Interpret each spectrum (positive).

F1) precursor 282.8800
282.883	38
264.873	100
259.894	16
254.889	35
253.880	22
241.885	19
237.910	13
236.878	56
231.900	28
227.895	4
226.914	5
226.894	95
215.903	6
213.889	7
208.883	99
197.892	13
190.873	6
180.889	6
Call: Likely inorganic or metal-containing ion. Confidence 0.80. Retention 736 s.

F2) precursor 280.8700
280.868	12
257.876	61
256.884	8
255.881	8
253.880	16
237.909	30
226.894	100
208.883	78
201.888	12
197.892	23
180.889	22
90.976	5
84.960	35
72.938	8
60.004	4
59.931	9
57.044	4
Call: Likely inorganic or metal-containing ion. Confidence 0.80. Retention 728 s.

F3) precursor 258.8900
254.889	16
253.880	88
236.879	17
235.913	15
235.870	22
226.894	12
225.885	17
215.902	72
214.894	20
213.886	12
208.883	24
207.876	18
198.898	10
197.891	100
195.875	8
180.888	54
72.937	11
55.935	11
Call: Likely inorganic or metal-containing ion. Confidence 0.80. Retention 735 s.

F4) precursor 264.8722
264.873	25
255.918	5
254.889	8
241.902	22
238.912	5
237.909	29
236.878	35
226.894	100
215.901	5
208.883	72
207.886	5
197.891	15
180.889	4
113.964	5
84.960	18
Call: Likely inorganic or metal-containing ion. Confidence 0.80. Retention 730 s.

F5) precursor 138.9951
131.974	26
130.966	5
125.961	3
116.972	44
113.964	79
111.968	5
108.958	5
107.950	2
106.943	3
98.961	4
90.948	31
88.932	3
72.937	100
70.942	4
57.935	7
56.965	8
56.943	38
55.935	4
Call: Likely inorganic or metal-containing ion. Confidence 0.80. Retention 738 s.

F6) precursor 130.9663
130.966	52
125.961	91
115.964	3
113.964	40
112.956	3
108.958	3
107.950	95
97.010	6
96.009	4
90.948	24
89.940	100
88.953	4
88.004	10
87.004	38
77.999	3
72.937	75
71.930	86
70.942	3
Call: Reads as iron adduct ion (FeC2H5NO2+). Confidence 0.97. Retention 729 s.

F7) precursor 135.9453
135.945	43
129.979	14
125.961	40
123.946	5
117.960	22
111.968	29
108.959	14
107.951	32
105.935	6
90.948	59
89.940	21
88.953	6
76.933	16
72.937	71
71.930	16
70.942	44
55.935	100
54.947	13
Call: Likely inorganic or metal-containing ion. Confidence 0.80. Retention 730 s.

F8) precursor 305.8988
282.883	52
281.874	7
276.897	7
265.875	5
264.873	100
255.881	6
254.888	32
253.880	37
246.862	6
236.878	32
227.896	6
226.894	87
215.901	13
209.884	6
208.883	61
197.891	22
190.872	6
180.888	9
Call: Likely inorganic or metal-containing ion. Confidence 0.80. Retention 738 s.

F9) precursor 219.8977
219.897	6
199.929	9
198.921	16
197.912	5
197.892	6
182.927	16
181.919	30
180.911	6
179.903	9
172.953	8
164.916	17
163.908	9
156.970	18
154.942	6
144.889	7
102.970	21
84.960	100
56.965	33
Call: Likely inorganic or metal-containing ion. Confidence 0.80. Retention 729 s.

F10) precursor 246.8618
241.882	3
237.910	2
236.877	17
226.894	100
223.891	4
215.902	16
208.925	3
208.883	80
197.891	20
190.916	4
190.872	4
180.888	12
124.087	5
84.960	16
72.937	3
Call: Likely inorganic or metal-containing ion. Confidence 0.80. Retention 735 s.

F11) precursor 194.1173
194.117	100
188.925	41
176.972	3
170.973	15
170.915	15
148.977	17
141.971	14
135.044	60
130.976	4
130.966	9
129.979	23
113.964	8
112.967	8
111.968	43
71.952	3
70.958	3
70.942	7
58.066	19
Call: Composition C11H16NO2+; not identified further. Retention 739 s.

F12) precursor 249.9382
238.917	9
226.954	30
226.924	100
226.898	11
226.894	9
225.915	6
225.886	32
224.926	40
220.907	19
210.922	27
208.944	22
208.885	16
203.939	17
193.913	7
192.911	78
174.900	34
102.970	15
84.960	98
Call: Likely inorganic or metal-containing ion. Confidence 0.80. Retention 739 s.

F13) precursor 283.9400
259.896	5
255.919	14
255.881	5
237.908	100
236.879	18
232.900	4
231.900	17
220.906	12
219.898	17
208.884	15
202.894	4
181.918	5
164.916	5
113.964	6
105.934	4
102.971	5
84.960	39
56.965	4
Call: Likely inorganic or metal-containing ion. Confidence 0.80. Retention 730 s.

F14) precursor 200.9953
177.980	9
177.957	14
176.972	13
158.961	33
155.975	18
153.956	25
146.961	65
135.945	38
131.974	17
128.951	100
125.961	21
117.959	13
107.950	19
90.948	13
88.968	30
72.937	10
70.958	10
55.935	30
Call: Likely inorganic or metal-containing ion. Confidence 0.80. Retention 727 s.

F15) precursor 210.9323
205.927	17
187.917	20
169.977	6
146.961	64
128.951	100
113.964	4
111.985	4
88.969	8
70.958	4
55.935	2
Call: Likely inorganic or metal-containing ion. Confidence 0.80. Retention 732 s.

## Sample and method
Acquired on: Q Exactive
Preparation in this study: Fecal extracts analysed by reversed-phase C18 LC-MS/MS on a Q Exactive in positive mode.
Run type: medium control
Data set: ONR Primary - Rat - fecal
MassIVE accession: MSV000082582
